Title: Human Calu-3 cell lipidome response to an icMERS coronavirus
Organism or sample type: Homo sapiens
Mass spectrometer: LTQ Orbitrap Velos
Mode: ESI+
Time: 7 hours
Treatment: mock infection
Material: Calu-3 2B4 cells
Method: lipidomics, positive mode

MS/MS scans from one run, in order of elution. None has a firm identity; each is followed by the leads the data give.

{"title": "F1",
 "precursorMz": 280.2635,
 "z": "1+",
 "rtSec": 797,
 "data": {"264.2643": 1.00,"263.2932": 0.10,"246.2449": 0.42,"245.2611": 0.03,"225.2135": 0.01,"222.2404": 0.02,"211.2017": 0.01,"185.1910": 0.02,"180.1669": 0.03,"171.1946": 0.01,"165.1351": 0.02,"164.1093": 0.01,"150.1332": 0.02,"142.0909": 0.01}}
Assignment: The ion is C18H34NO+. This scan alone may not settle the call. Much of the strong signal is not assigned to this ion.

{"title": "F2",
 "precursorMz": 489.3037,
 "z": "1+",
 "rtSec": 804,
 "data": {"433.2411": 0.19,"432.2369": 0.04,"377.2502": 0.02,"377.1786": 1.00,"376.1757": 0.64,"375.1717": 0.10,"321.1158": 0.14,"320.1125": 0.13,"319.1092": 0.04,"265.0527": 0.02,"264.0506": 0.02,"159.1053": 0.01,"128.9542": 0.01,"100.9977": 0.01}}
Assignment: Ion formula probably C29H44O4P+. What was isolated is the M+2 isotope of that ion.

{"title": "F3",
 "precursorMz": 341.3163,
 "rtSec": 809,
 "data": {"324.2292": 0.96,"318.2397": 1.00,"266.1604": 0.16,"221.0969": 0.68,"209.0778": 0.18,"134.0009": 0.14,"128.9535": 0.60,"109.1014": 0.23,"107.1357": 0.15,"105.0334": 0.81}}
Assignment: Ion formula probably C20H41N2O2+. This scan alone may not settle the call.
